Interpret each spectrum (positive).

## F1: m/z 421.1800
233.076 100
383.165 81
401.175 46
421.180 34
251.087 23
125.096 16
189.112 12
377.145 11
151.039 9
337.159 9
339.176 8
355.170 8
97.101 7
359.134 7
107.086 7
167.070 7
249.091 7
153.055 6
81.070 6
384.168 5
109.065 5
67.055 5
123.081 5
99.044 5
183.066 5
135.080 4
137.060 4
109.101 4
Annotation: Neutral losses: HF to 401.175. Fragments with one fitting formula: 153.055 C8H9O3+, 107.086 C8H11+, 97.101 C7H13+, 81.070 C6H9+, 67.055 C5H7+. Formula: undetermined. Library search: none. RT = 2.8 min

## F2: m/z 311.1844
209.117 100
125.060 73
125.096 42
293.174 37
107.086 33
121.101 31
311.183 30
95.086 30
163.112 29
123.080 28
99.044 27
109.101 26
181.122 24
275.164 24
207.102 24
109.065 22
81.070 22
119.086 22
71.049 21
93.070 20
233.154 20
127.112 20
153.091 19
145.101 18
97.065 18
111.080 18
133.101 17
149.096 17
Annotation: Best ion formula, uncertain: C17H27O5+. This scan alone may not settle the call. RT = 2.8 min.
Annotated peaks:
- 71.049: C4H7O+
- 81.070: C6H9+
- 93.070: C7H9+
- 95.086: C7H11+
- 97.065: C6H9O+
- 99.044: C5H7O2+
- 107.086: C8H11+
- 109.065: C7H9O+
- 109.101: C8H13+
- 111.080: C7H11O+
- 119.086: C9H11+
- 125.060: C7H9O2+
- 127.112: C8H15O+
- 145.101: C11H13+
- 163.112: C11H15O+
- 181.122: C11H17O2+
- 207.102: C12H15O3+
- 209.117: C12H17O3+
- 233.154: C15H21O2+
- 275.164: C17H23O3+
- 293.174: C17H25O4+
- 311.183: precursor

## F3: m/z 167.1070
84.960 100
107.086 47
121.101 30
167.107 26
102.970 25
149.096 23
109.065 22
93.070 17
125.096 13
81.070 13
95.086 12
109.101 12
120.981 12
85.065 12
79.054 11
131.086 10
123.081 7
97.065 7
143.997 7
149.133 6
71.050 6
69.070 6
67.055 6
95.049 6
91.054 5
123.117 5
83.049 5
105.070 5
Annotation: Ion C10H15O2+, likely [M+H]+ of C10H14O2; structure open. RT = 2.8 min.
Annotated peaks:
- 67.055: C5H7+
- 69.070: C5H9+
- 71.050: C4H7O+
- 79.054: C6H7+
- 81.070: C6H9+
- 83.049: C5H7O+
- 85.065: C5H9O+
- 91.054: C7H7+
- 93.070: C7H9+
- 95.049: C6H7O+
- 95.086: C7H11+
- 97.065: C6H9O+
- 105.070: C8H9+
- 107.086: C8H11+
- 109.065: C7H9O+
- 109.101: C8H13+
- 123.117: C9H15+
- 131.086: C10H11+
- 167.107: precursor

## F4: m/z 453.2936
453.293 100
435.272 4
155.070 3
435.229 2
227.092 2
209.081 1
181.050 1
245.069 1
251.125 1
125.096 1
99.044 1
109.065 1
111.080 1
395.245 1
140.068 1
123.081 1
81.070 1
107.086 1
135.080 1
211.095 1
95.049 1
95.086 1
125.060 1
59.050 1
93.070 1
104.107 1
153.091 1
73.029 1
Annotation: Fragments with one fitting formula: 109.065 C7H9O+, 107.086 C8H11+, 104.107 C5H14NO+, 99.044 C5H7O2+, 95.086 C7H11+, 93.070 C7H9+, 81.070 C6H9+, 73.029 C3H5O2+, 59.050 C3H7O+. Formula: undetermined. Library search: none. RT = 2.8 min

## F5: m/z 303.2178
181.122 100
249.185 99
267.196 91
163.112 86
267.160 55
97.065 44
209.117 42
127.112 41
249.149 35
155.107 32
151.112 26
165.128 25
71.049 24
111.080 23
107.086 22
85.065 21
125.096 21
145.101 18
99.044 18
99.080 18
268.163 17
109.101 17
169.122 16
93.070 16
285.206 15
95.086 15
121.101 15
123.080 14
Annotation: Ion C16H31O5+, likely [M+H]+ of C16H30O5; structure open. RT = 2.8 min.
Annotated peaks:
- 71.049: C4H7O+
- 85.065: C5H9O+
- 93.070: C7H9+
- 95.086: C7H11+
- 97.065: C6H9O+
- 99.044: C5H7O2+
- 99.080: C6H11O+
- 107.086: C8H11+
- 109.101: C8H13+
- 111.080: C7H11O+
- 127.112: C8H15O+
- 145.101: C11H13+
- 151.112: C10H15O+
- 155.107: C9H15O2+
- 163.112: C11H15O+
- 165.128: C11H17O+
- 169.122: C10H17O2+
- 249.185: C16H25O2+
- 267.196: C16H27O3+
- 285.206: C16H29O4+

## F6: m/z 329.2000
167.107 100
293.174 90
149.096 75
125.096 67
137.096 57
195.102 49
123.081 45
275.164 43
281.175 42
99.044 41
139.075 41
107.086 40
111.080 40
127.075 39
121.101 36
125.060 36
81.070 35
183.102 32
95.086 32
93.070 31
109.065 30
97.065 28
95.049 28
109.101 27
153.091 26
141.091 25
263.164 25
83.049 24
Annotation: Fragments with one fitting formula: 109.101 C8H13+, 107.086 C8H11+, 95.086 C7H11+, 93.070 C7H9+, 83.049 C5H7O+, 81.070 C6H9+. Formula: undetermined. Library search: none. RT = 2.8 min

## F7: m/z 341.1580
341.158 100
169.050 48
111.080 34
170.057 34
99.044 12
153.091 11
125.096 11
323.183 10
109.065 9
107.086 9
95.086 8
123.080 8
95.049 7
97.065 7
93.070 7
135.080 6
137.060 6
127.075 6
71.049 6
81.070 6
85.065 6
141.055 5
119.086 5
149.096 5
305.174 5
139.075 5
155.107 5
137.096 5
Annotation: Ion C15H26NaO7+, likely [M+Na]+ of C15H26O7; structure open. This ion alone may not settle the call. RT = 2.8 min.
Annotated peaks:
- 71.049: C4H7O+
- 81.070: C6H9+
- 85.065: C5H9O+
- 93.070: C7H9+
- 95.049: C6H7O+
- 95.086: C7H11+
- 97.065: C6H9O+
- 99.044: C5H7O2+
- 107.086: C8H11+
- 109.065: C7H9O+
- 111.080: C7H11O+
- 119.086: C9H11+
- 127.075: C7H11O2+
- 137.060: C8H9O2+
- 137.096: C9H13O+
- 139.075: C8H11O2+
- 141.055: C7H9O3+
- 155.107: C9H15O2+
- 169.050: C8H9O4+
- 170.057: C8H10O4+•
- 341.158: precursor

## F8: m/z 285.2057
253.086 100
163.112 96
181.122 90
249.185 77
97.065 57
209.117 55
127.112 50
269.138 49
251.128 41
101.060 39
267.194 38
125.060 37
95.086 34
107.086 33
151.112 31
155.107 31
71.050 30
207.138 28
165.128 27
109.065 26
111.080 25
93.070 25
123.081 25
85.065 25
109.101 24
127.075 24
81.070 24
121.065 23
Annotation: Ion formula C16H29O4+; adduct and structure open. RT = 2.9 min.
Annotated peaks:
- 71.050: C4H7O+
- 81.070: C6H9+
- 85.065: C5H9O+
- 93.070: C7H9+
- 95.086: C7H11+
- 97.065: C6H9O+
- 101.060: C5H9O2+
- 107.086: C8H11+
- 109.065: C7H9O+
- 109.101: C8H13+
- 111.080: C7H11O+
- 121.065: C8H9O+
- 125.060: C7H9O2+
- 127.075: C7H11O2+
- 127.112: C8H15O+
- 151.112: C10H15O+
- 155.107: C9H15O2+
- 165.128: C11H17O+
- 181.122: C11H17O2+
- 207.138: C13H19O2+
- 249.185: C16H25O2+
- 267.194: C16H27O3+

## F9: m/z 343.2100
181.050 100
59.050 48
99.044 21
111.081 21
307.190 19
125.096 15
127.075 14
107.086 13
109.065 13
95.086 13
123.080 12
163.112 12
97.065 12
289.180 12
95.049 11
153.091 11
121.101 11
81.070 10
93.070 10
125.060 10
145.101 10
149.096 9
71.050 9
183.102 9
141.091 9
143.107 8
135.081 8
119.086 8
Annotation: Ion C18H31O6+, likely [M+H]+ of C18H30O6; structure open. RT = 2.9 min.
Annotated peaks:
- 59.050: C3H7O+
- 71.050: C4H7O+
- 81.070: C6H9+
- 93.070: C7H9+
- 95.049: C6H7O+
- 95.086: C7H11+
- 97.065: C6H9O+
- 99.044: C5H7O2+
- 107.086: C8H11+
- 109.065: C7H9O+
- 111.081: C7H11O+
- 119.086: C9H11+
- 125.060: C7H9O2+
- 127.075: C7H11O2+
- 141.091: C8H13O2+
- 143.107: C8H15O2+
- 145.101: C11H13+
- 163.112: C11H15O+
- 181.050: C9H9O4+
- 183.102: C10H15O3+
- 289.180: C18H25O3+
- 307.190: C18H27O4+

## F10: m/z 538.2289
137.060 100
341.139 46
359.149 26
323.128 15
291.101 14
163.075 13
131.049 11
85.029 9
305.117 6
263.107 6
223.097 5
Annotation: [M+NH4]+ of C26H32O11; a weak lead is Matairesinoside, COc1cc(CC2COC(=O)C2Cc2ccc(OC3OC(CO)C(O)C(O)C3O)c(OC)c2)ccc1O or something close to it. Likely class: Lignan glycosides. RT = 2.9 min.
Structure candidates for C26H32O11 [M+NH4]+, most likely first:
- Matairesinoside, COc1cc(CC2COC(=O)C2Cc2ccc(OC3OC(CO)C(O)C(O)C3O)c(OC)c2)ccc1O (0.52)
- Styraxlignolide d, COc1cc(CC2C(=O)OCC2Cc2ccc(OC3OC(CO)C(O)C(O)C3O)c(OC)c2)ccc1O (0.08)
- none of these (0.40)
Annotated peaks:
- 85.029: C4H5O2+
- 131.049: C9H7O+
- 137.060: C8H9O2+
- 163.075: C10H11O2+
- 223.097: C12H15O4+
- 263.107: C18H15O2+
- 291.101: C19H15O3+
- 341.139: C20H21O5+
- 359.149: C20H23O6+

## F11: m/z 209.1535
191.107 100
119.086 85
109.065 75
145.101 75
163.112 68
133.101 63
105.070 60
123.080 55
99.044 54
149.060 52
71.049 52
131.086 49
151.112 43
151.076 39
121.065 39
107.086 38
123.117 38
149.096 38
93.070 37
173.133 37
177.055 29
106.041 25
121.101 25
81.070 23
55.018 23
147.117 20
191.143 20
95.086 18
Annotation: Ion C13H21O2+, likely [M+H]+ of C13H20O2; structure open. RT = 2.9 min.
Structure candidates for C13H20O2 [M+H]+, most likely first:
- CC(=O)C=CC12OC1(C)CCCC2(C)C (0.04)
- CC(=O)C=CC1C(C)=CC(O)CC1(C)C (0.04)
- CC(=O)C=CC1C(C)=CCC(O)C1(C)C (0.04)
- none of these (0.88)
Annotated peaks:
- 55.018: C3H3O+
- 71.049: C4H7O+
- 81.070: C6H9+
- 93.070: C7H9+
- 95.086: C7H11+
- 99.044: C5H7O2+
- 105.070: C8H9+
- 106.041: C7H6O+•
- 107.086: C8H11+
- 109.065: C7H9O+
- 119.086: C9H11+
- 121.065: C8H9O+
- 123.117: C9H15+
- 131.086: C10H11+
- 145.101: C11H13+
- 147.117: C11H15+
- 151.076: C9H11O2+
- 151.112: C10H15O+
- 163.112: C11H15O+
- 173.133: C13H17+
- 191.143: C13H19O+

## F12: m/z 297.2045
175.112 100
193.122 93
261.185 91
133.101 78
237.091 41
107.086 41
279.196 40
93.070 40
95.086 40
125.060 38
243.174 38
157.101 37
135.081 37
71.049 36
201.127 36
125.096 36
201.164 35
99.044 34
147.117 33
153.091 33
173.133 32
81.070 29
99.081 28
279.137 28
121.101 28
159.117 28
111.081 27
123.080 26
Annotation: Best ion formula, uncertain: C17H29O4+. RT = 2.9 min.
Annotated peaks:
- 71.049: C4H7O+
- 81.070: C6H9+
- 93.070: C7H9+
- 95.086: C7H11+
- 99.044: C5H7O2+
- 99.081: C6H11O+
- 107.086: C8H11+
- 111.081: C7H11O+
- 125.060: C7H9O2+
- 147.117: C11H15+
- 157.101: C12H13+
- 159.117: C12H15+
- 193.122: C12H17O2+
- 201.127: C14H17O+
- 201.164: C15H21+
- 243.174: C17H23O+
- 261.185: C17H25O2+
- 279.196: C17H27O3+

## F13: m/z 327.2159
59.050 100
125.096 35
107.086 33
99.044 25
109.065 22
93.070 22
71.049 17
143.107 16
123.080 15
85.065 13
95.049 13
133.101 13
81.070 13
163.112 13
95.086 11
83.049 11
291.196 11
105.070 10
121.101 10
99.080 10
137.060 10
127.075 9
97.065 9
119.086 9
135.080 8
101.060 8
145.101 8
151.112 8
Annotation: Ion C18H31O5+, likely [M+H]+ of C18H30O5; structure open. RT = 2.9 min.
Annotated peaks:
- 59.050: C3H7O+
- 71.049: C4H7O+
- 81.070: C6H9+
- 83.049: C5H7O+
- 85.065: C5H9O+
- 93.070: C7H9+
- 95.049: C6H7O+
- 95.086: C7H11+
- 97.065: C6H9O+
- 99.044: C5H7O2+
- 99.080: C6H11O+
- 101.060: C5H9O2+
- 105.070: C8H9+
- 107.086: C8H11+
- 109.065: C7H9O+
- 119.086: C9H11+
- 127.075: C7H11O2+
- 137.060: C8H9O2+
- 143.107: C8H15O2+
- 145.101: C11H13+
- 151.112: C10H15O+
- 163.112: C11H15O+
- 291.196: C18H27O3+

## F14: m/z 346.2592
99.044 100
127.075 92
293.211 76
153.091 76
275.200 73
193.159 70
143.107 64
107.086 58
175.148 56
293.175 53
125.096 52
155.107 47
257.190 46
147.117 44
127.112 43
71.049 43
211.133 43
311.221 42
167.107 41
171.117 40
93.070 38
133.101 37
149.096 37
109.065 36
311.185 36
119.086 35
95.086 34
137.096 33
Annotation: Ion C18H36NO5+, likely [M+NH4]+ of C18H32O5; structure open. RT = 2.9 min.
Annotated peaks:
- 71.049: C4H7O+
- 93.070: C7H9+
- 95.086: C7H11+
- 99.044: C5H7O2+
- 107.086: C8H11+
- 109.065: C7H9O+
- 119.086: C9H11+
- 127.075: C7H11O2+
- 127.112: C8H15O+
- 137.096: C9H13O+
- 143.107: C8H15O2+
- 147.117: C11H15+
- 155.107: C9H15O2+
- 167.107: C10H15O2+
- 171.117: C13H15+
- 175.148: C13H19+
- 257.190: C18H25O+
- 275.200: C18H27O2+
- 293.211: C18H29O3+
- 311.221: C18H31O4+

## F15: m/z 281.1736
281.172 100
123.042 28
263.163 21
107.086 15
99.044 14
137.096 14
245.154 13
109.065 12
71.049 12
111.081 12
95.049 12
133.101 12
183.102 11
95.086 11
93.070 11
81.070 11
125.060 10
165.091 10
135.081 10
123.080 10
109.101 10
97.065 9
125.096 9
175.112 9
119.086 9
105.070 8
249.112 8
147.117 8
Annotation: Neutral losses: H2O to 263.163. Fragments with one fitting formula: 147.117 C11H15+, 119.086 C9H11+, 109.101 C8H13+, 107.086 C8H11+, 105.070 C8H9+, 95.086 C7H11+, 93.070 C7H9+, 81.070 C6H9+, 71.049 C4H7O+. Formula: undetermined. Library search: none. RT = 2.9 min

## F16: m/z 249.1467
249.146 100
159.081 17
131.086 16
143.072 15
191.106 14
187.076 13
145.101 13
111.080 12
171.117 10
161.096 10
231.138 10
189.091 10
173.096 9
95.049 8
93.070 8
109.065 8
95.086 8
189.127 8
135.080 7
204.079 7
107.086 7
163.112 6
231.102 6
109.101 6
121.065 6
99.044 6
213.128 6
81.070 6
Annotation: Ion C13H22NaO3+, likely [M+Na]+ of C13H22O3; structure open. This ion alone may not settle the call. RT = 2.9 min.
Annotated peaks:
- 81.070: C6H9+
- 93.070: C7H9+
- 95.049: C6H7O+
- 95.086: C7H11+
- 99.044: C5H7O2+
- 107.086: C8H11+
- 109.065: C7H9O+
- 109.101: C8H13+
- 111.080: C7H11O+
- 121.065: C8H9O+
- 131.086: C10H11+
- 145.101: C11H13+
- 161.096: C11H13O+
- 163.112: C11H15O+
- 171.117: C13H15+
- 189.127: C13H17O+
- 249.146: precursor

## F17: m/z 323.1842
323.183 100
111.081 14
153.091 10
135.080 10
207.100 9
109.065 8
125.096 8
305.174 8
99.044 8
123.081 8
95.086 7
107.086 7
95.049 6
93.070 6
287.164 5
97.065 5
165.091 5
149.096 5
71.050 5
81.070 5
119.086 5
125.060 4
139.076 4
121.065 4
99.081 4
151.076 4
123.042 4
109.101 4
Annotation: Neutral losses: H2O to 305.174, 2 H2O to 287.164. Candidate ion formulas, none certain: C18H27O5+, score 0.88. Assuming C18H27O5+: peaks explained: 305.174 C18H25O4+, 287.164 C18H23O3+, 165.091 C10H13O2+, 151.076 C9H11O2+, 139.076 C8H11O2+, 125.060 C7H9O2+, 121.065 C8H9O+, 119.086 C9H11+, 111.081 C7H11O+, 109.101 C8H13+, 109.065 C7H9O+, 107.086 C8H11+, 99.081 C6H11O+, 99.044 C5H7O2+, 97.065 C6H9O+, 95.086 C7H11+, 95.049 C6H7O+, 93.070 C7H9+, 81.070 C6H9+, 71.050 C4H7O+. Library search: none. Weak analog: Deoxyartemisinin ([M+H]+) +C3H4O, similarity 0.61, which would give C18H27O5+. RT = 3.0 min

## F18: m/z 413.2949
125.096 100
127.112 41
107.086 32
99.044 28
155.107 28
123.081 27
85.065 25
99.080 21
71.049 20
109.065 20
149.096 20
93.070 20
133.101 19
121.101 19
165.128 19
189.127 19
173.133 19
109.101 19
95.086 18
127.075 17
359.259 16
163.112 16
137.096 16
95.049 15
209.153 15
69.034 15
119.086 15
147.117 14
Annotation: Fragments with one fitting formula: 173.133 C13H17+, 147.117 C11H15+, 119.086 C9H11+, 109.101 C8H13+, 107.086 C8H11+, 95.086 C7H11+, 93.070 C7H9+, 71.049 C4H7O+, 69.034 C4H5O+. Formula: undetermined. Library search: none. RT = 3.0 min

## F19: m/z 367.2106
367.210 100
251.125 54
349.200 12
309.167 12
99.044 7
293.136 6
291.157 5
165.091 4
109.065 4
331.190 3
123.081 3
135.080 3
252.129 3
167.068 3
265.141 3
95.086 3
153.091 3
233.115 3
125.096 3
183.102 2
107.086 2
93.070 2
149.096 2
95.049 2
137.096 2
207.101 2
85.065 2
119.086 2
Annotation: Ion C18H32NaO6+, likely [M+Na]+ of C18H32O6; structure open. This ion alone may not settle the call. RT = 3.0 min.
Annotated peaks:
- 93.070: C7H9+
- 95.049: C6H7O+
- 95.086: C7H11+
- 99.044: C5H7O2+
- 107.086: C8H11+
- 109.065: C7H9O+
- 137.096: C9H13O+
- 165.091: C10H13O2+
- 167.068: C7H12NaO3+
- 183.102: C10H15O3+
- 233.115: C12H18NaO3+
- 251.125: C12H20NaO4+
- 265.141: C13H22NaO4+
- 291.157: C15H24NaO4+
- 293.136: C14H22NaO5+
- 309.167: C15H26NaO5+
- 349.200: C18H30NaO5+
- 367.210: precursor

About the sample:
Species: Homo sapiens
Instrument: Q Exactive
Study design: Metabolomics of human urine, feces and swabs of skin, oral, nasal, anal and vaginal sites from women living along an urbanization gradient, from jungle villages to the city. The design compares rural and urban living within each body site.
Extract: ethanol-water (9:1)
Method: C18 positive ESI, Q Exactive
Clinical group: healthy
Material: oral cavity
Dataset: Amerindians UrbanizationGradient
Repository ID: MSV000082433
